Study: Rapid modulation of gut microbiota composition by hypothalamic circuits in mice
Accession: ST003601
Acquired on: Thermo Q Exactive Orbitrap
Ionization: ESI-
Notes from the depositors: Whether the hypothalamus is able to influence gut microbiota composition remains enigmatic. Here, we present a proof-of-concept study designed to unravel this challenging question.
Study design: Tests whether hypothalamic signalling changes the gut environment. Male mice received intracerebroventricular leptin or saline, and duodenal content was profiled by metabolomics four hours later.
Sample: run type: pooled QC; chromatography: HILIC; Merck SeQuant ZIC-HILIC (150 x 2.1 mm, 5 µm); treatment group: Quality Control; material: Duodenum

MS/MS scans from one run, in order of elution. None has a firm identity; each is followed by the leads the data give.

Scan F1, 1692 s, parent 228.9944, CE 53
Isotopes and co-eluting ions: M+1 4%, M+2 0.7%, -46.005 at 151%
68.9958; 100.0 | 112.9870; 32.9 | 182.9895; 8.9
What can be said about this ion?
Fragment formulas: 182.9895 C3HF6O2-, 68.9958 CF3-. The ion is C4H3F6O4-. Class: Organooxygen compounds. (p = 0.99)

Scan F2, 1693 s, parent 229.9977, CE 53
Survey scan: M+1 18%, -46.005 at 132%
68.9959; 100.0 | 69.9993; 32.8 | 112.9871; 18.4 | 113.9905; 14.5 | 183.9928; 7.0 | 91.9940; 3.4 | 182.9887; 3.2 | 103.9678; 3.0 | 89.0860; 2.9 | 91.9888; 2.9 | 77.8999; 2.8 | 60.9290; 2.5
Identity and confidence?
The ion is C4H3F6O4-. What was isolated is the M+1 isotope of that ion. (p = 0.91)

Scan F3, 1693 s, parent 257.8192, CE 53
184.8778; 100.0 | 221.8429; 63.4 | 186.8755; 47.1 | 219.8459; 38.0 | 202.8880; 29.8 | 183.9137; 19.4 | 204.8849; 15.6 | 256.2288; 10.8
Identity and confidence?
Likely inorganic or metal-containing ion. (p = 0.80)

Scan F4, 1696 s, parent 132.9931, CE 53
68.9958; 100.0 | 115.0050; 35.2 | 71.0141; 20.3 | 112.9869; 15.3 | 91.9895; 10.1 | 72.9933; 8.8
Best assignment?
Fragments with one fitting formula: 71.0141 C3H3O2-. Formula: undetermined. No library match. The spectrum may be mixed.

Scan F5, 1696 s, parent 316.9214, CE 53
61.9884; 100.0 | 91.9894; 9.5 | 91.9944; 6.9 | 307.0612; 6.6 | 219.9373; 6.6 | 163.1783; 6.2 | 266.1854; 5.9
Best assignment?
Ion formula probably C7H8ClO6P2S-. This scan alone may not settle the call. Some main peaks are unassigned, so the spectrum may be mixed.

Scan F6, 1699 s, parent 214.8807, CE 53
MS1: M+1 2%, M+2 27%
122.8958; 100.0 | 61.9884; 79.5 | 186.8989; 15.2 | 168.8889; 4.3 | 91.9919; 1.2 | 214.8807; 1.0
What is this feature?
Likely inorganic or metal-containing ion. (p = 0.80)

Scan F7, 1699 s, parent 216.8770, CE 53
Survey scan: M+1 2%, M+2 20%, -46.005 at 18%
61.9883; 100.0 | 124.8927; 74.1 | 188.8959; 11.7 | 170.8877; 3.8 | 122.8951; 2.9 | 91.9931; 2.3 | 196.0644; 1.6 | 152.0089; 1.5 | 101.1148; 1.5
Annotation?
Likely inorganic or metal-containing ion. (p = 0.80)

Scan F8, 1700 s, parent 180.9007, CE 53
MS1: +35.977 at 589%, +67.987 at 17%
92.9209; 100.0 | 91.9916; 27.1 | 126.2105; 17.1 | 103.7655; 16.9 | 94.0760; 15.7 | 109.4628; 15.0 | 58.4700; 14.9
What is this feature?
Likely inorganic or metal-containing ion. This scan alone may not settle the call. (p = 0.78)
